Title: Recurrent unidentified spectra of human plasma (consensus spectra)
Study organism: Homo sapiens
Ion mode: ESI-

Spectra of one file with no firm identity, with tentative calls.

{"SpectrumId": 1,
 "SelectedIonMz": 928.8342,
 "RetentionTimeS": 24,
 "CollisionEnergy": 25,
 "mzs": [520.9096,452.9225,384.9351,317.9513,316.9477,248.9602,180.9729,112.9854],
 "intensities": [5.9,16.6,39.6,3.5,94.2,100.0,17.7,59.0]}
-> Probably not a sample metabolite as such: salt cluster ion, C14H10O24F6Na11-. (p = 0.85)

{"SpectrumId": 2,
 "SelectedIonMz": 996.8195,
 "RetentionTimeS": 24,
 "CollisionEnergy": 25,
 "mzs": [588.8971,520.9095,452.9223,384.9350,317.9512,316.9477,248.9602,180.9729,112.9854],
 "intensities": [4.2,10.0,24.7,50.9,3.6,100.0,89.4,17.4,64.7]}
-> Probably not a sample metabolite as such: salt cluster ion, C15H11O26F6Na12-. (p = 0.84)

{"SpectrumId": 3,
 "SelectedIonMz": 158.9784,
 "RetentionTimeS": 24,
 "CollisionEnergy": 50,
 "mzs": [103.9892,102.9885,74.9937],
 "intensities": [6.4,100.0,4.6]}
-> Reads as inorganic or metal-containing ion. (p = 0.80)

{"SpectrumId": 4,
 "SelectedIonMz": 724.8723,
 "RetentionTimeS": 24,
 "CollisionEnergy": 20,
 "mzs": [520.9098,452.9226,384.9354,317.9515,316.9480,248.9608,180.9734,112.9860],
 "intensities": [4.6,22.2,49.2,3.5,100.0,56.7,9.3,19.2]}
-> Probably not a sample metabolite as such: salt cluster ion, C11H7O18F6Na8-. (p = 0.88)

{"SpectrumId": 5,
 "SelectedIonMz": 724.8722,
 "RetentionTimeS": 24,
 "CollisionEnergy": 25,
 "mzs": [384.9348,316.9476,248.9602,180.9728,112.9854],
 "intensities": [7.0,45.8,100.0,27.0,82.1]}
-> Probably not a sample metabolite as such: salt cluster ion, C11H7O18F6Na8-. (p = 0.87)

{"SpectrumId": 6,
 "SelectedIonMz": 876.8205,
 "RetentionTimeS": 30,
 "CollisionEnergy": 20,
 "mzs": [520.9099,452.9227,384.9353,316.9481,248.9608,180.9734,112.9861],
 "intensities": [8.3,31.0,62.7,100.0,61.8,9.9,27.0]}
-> Probably not a sample metabolite as such: salt cluster ion, C13H13O26Na11K-. (p = 0.57)

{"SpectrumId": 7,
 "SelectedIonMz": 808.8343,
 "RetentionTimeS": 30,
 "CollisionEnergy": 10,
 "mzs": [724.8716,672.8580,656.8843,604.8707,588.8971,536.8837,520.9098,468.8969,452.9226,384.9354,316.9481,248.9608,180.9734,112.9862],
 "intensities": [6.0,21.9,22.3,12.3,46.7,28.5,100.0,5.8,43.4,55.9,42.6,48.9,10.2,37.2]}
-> Probably not a sample metabolite as such: salt cluster ion, C12H12O24Na10K-. (p = 0.57)

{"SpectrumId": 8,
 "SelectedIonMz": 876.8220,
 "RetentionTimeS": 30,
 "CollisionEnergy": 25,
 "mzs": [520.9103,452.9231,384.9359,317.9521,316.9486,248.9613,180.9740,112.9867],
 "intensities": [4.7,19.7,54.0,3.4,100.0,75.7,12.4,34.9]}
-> Probably not a sample metabolite as such: salt cluster ion, C13H13O26Na11K-. (p = 0.57)

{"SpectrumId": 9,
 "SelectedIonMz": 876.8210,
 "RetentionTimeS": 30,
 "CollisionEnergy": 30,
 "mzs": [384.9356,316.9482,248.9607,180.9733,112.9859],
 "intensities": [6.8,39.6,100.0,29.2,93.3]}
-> Probably not a sample metabolite as such: salt cluster ion, C13H13O26Na11K-. (p = 0.57)

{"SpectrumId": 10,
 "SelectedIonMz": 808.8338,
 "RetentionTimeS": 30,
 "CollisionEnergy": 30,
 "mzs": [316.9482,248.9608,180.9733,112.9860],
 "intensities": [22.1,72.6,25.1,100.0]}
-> Probably not a sample metabolite as such: salt cluster ion, C12H12O24Na10K-. (p = 0.84)

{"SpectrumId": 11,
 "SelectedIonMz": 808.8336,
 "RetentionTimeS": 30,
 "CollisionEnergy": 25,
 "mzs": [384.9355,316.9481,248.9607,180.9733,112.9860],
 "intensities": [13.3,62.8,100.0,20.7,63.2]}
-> Probably not a sample metabolite as such: salt cluster ion, C12H12O24Na10K-. (p = 0.84)

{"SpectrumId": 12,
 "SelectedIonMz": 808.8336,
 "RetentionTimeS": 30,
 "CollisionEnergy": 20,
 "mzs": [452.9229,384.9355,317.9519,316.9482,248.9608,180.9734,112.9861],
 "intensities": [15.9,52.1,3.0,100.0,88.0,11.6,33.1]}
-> Probably not a sample metabolite as such: salt cluster ion, C12H12O24Na10K-. (p = 0.84)

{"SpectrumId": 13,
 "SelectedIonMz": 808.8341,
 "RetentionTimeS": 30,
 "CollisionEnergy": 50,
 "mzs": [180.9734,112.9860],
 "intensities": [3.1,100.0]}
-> Probably not a sample metabolite as such: salt cluster ion, C12H12O24Na10K-. This scan alone may not settle the call. (p = 0.83)

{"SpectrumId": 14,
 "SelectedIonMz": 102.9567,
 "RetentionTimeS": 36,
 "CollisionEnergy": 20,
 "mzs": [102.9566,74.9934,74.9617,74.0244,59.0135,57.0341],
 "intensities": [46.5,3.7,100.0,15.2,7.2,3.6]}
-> Neutral losses: CO to 74.9617.

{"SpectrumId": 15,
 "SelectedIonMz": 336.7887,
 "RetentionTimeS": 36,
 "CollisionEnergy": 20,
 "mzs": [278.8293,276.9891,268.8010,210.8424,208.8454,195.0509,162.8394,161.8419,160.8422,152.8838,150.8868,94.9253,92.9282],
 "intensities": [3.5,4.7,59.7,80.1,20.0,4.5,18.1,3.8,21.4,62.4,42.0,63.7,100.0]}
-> Reads as inorganic or metal-containing ion. (p = 0.80)

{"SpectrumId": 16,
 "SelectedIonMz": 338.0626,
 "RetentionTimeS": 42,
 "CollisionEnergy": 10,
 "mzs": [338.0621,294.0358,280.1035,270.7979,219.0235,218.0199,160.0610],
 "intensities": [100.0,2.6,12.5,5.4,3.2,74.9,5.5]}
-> Formula candidates: C13H12N3O8- (56% of fragment height). If right, neutral C13H13N3O8, [M-H]-.

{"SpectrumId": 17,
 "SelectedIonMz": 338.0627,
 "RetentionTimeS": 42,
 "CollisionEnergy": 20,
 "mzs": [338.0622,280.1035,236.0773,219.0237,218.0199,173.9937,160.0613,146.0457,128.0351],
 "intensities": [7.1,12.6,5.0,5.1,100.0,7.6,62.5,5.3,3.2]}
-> Fragments with one fitting formula: 160.0613 C6H10NO4-, 146.0457 C5H8NO4-.

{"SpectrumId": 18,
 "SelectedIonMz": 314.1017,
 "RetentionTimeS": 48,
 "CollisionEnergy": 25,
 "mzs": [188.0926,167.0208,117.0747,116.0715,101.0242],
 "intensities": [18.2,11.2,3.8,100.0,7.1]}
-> Likely formula C11H21NO7 ([M+Cl]-, ion C11H21ClNO7-). Another ion of the same compound would help confirm this. (p = 0.83).
Annotated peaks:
- 188.0926: C8H14NO4-
- 116.0715: C5H10NO2-
- 101.0242: C4H5O3-

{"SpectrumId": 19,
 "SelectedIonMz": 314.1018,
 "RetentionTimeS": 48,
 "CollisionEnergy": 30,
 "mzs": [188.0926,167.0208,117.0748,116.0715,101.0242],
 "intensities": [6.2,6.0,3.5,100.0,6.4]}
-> Tentative composition C11H21ClNO7-. Another ion of the same compound would help confirm this. (p = 0.71).
Annotated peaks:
- 188.0926: C8H14NO4-
- 116.0715: C5H10NO2-
- 101.0242: C4H5O3-

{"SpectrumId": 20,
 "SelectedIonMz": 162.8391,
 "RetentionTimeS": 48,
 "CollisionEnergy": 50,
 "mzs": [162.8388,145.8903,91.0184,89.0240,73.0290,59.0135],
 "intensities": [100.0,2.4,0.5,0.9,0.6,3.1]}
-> Unassigned.

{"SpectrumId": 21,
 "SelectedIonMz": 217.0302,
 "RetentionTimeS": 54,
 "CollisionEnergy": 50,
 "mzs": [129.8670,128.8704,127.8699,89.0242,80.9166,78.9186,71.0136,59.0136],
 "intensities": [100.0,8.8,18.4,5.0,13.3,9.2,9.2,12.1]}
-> Reads as inorganic or metal-containing ion. (p = 0.65)

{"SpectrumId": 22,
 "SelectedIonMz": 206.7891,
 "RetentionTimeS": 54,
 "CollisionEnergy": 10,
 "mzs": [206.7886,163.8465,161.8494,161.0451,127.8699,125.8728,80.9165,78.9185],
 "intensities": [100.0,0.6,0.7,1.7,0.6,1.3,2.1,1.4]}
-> Reads as inorganic or metal-containing ion. (p = 0.80)

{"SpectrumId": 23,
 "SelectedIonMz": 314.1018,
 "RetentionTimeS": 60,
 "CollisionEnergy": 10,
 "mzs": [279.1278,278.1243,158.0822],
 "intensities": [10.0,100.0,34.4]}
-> Likely formula C11H21NO7 ([M+Cl]-, ion C11H21ClNO7-). Another ion of the same compound would help confirm this. (p = 0.77).
Annotated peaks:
- 278.1243: C11H20NO7- loss of HCl
- 158.0822: C7H12NO3-

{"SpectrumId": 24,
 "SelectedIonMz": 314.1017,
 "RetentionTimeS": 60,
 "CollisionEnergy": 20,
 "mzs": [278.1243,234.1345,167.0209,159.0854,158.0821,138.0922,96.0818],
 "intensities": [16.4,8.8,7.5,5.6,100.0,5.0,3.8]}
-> Likely formula C11H21NO7 ([M+Cl]-, ion C11H21ClNO7-). Another ion of the same compound would help confirm this. (p = 0.88).
Annotated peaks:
- 278.1243: C11H20NO7- loss of HCl
- 234.1345: C10H20NO5- loss of CHClO2
- 158.0821: C7H12NO3-
- 138.0922: C8H12NO-

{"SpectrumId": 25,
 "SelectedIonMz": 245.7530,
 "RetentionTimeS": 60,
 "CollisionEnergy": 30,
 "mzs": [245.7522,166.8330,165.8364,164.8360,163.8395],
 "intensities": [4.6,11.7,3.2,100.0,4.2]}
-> Reads as inorganic or metal-containing ion. (p = 0.80)

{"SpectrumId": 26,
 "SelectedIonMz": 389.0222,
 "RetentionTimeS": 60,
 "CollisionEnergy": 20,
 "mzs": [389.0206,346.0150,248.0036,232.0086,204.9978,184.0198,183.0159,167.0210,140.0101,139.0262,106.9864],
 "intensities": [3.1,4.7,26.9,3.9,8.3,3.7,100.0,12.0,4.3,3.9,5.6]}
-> Neutral losses: C2H8NO4P to 248.0036. Formula candidates: C11H9N4O12- (87% of fragment height).

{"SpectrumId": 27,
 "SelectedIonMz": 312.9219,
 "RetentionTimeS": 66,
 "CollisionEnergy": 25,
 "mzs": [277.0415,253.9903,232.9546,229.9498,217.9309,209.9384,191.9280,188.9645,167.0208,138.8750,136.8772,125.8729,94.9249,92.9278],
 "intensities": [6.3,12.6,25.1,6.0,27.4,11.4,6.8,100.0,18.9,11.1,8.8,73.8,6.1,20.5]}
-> Reads as inorganic or metal-containing ion. (p = 0.80)

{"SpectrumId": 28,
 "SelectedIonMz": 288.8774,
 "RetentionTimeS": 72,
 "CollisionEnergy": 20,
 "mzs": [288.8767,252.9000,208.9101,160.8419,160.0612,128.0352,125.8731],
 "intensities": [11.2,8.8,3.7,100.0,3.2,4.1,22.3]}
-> Reads as inorganic or metal-containing ion. (p = 0.80)

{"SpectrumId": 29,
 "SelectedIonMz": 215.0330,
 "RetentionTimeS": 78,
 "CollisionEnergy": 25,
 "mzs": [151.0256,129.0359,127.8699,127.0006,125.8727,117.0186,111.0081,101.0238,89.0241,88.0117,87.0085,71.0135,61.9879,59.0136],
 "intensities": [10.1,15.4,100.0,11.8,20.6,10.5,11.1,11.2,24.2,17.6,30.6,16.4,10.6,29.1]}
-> Ion formula C6H12ClO6-; adduct and structure open. This scan alone may not settle the call. Some main peaks are unassigned, so the spectrum may be mixed.
